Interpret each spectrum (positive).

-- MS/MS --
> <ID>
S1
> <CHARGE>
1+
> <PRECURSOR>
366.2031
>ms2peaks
[86.0971:7] C5H12N+
[137.0710:16] C7H9N2O+
[179.1181:32] C10H15N2O+
[193.1338:38] C11H17N2O+
[207.1130:75] C11H15N2O2+
[221.1286:100] C12H17N2O2+
[235.1078:17] C12H15N2O3+
[249.1236:20] C13H17N2O3+
[320.1971:17] C17H26N3O3+ (loss of CH2O2)
[366.2020:11] C18H28N3O5+ (precursor)
Assignment: Ion formula probably C18H28N3O5+. RT = 4.5 min

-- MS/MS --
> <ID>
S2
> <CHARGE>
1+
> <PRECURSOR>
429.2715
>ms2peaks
[118.0866:9] C5H12NO2+
[126.0916:9] C7H12NO+
[144.1021:13] C7H14NO2+
[155.1180:12] C8H15N2O+
[201.1235:10] C9H17N2O3+
[219.1341:46] C9H19N2O4+
[225.1599:21] C12H21N2O2+
[239.1756:15] C13H23N2O2+
[271.1653:100] C13H23N2O4+
[285.1810:86] C14H25N2O4+
Assignment: Ion formula probably C20H37N4O6+. A better scan would help confirm this. RT = 4.5 min

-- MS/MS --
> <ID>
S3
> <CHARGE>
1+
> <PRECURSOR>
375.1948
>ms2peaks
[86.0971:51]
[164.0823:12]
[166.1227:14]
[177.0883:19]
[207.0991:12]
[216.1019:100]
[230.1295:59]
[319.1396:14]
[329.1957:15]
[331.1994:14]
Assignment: By mass alone: 86.0971 C5H12N+. Often a marker: 86.0971 (leucine or isoleucine immonium); isomers are possible. RT = 4.5 min

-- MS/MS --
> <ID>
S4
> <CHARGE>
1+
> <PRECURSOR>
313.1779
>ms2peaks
[126.0915:25] C7H12NO+
[136.0758:14] C8H10NO+
[138.0550:22] C7H8NO2+
[154.0863:100] C8H12NO2+
[164.0706:35] C9H10NO2+
[168.1019:21] C9H14NO2+
[182.0813:61] C9H12NO3+
[249.1597:13] C14H21N2O2+ (loss of CH2O2 + H2O)
[267.1707:45] C14H23N2O3+ (loss of CH2O2)
[313.1809:13]
Assignment: Likely formula C15H24N2O5 ([M+H]+, ion C15H25N2O5+). RT = 4.5 min

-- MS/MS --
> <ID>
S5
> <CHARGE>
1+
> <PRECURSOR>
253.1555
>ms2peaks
[86.0971:13] C5H12N+
[139.0867:27] C7H11N2O+
[181.1337:33] C10H17N2O+ (loss of C3H4O2)
[207.1495:24] C12H19N2O+ (loss of CH2O2)
[208.1165:16]
[209.1650:35] C12H21N2O+ (loss of CO2)
[211.1441:13] C11H19N2O2+ (loss of C2H2O)
[212.1477:66]
[235.1444:53] C13H19N2O2+ (loss of H2O)
[253.1552:100] C13H21N2O3+ (precursor)
Assignment: Ion formula probably C13H21N2O3+. A better scan would help confirm this. RT = 4.6 min

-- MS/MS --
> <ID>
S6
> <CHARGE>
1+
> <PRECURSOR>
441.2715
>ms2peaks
[86.0971:20] C5H12N+
[179.1181:23] C10H15N2O+
[183.1131:39] C9H15N2O2+
[207.1130:58] C11H15N2O2+
[211.1080:100] C10H15N2O3+
[227.1180:20] C14H15N2O+
[255.1134:17]
[282.1813:48] C14H24N3O3+
[296.1971:54] C15H26N3O3+
[400.1873:22]
Assignment: Ion formula probably C21H37N4O6+. A better scan would help confirm this. RT = 4.7 min

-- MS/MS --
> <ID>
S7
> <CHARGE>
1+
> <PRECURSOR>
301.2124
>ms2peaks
[86.0970:100] C5H12N+
[118.0867:1]
[132.1021:15] C6H14NO2+
[142.1228:54] C8H16NO+
[156.1385:10] C9H18NO+
[170.1177:21] C9H16NO2+
[184.1334:6] C10H18NO2+
[255.1162:2]
Assignment: Tentatively CCCC(=O)NC(C(=O)NC(C(=O)O)C(C)C)C(C)CC or a related isomer (C15H28N2O4, [M+H]+). Class: Carboxylic acids and derivatives. RT = 4.7 min.
Candidates for C15H28N2O4 [M+H]+, with the chance of each: 19% CCCC(=O)NC(C(=O)NC(C(=O)O)C(C)C)C(C)CC | 4% CCCC(=O)NC(C(=O)NC(C(=O)O)C(C)CC)C(C)C | 77% something else

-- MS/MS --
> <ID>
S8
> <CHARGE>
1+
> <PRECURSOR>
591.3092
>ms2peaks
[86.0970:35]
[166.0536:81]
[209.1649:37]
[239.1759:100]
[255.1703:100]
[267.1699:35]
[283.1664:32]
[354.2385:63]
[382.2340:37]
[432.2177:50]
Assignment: By mass alone: 86.0970 C5H12N+. Often a marker: 86.0970 (leucine or isoleucine immonium); isomers are possible. RT = 4.7 min

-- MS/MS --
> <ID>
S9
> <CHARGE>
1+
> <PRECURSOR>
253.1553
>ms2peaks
[139.0867:24] C7H11N2O+
[153.1024:13] C8H13N2O+
[179.1544:8] C11H19N2+ (loss of C2H2O3)
[180.1258:7] C10H16N2O+•
[181.1336:25] C10H17N2O+ (loss of C3H4O2)
[207.1494:13] C12H19N2O+ (loss of CH2O2)
[209.1649:36] C12H21N2O+ (loss of CO2)
[212.1475:29]
[235.1443:33] C13H19N2O2+ (loss of H2O)
[253.1549:100] C13H21N2O3+ (precursor)
Assignment: Ion formula probably C13H21N2O3+. Another ion of the same compound would help confirm this. RT = 4.7 min

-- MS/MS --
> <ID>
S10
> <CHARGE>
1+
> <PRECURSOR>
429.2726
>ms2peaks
[86.0971:7] C5H12N+
[118.0866:5] C5H12NO2+
[126.0917:6] C7H12NO+
[144.1021:8] C7H14NO2+
[155.1180:8] C8H15N2O+
[201.1237:6] C9H17N2O3+
[219.1341:25] C9H19N2O4+
[225.1599:17] C12H21N2O2+
[271.1654:100] C13H23N2O4+
[285.1811:7] C14H25N2O4+
Assignment: Ion formula probably C20H37N4O6+. A better scan would help confirm this. RT = 4.7 min

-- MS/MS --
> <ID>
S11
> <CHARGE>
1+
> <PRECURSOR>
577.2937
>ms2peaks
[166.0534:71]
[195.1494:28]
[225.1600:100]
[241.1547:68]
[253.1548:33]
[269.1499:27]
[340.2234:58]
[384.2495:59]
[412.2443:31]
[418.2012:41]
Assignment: Unknown. RT = 4.7 min

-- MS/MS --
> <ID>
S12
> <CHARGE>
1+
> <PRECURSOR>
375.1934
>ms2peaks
[86.0971:20] C5H12N+
[110.0605:15] C6H8NO+
[136.0759:7] C8H10NO+
[166.1228:100] C10H16NO+
[194.1179:10] C11H16NO2+
[216.1021:66] C13H14NO2+
[262.1073:8] C14H16NO4+
[288.0327:9]
[298.1841:9]
[375.1908:15] C20H27N2O5+ (precursor)
Assignment: Likely formula C20H26N2O5 ([M+H]+, ion C20H27N2O5+). RT = 4.7 min

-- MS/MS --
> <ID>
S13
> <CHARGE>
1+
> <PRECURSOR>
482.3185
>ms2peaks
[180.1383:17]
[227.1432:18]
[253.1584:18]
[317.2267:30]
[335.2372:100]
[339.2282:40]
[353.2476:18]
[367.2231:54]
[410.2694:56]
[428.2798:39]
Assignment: Unassigned. RT = 4.8 min

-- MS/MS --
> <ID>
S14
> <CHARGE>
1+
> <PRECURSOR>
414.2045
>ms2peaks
[84.0815:7] C5H10N+
[86.0970:8] C5H12N+
[91.0548:14] C7H7+
[120.0811:14] C8H10N+
[193.1337:6] C11H17N2O+
[227.1180:100] C14H15N2O+
[255.1126:97] C15H15N2O2+
[255.1339:8] C12H19N2O4+
[283.1076:23] C16H15N2O3+
[368.2040:19]
Assignment: Likely formula C22H27N3O5 ([M+H]+, ion C22H28N3O5+). RT = 4.8 min

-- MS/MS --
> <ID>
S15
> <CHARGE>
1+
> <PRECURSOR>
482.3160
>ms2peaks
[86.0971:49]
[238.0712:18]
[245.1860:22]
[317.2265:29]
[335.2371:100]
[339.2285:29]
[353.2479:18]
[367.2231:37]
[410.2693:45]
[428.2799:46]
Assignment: By mass alone: 86.0971 C5H12N+. Often a marker: 86.0971 (leucine or isoleucine immonium); isomers are possible. RT = 4.8 min

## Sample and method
Instrument: Q Exactive
Run type: medium control
Method: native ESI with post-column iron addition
Medium: iron-free medium
Extract: PPL SPE, acidified to pH 2
Study: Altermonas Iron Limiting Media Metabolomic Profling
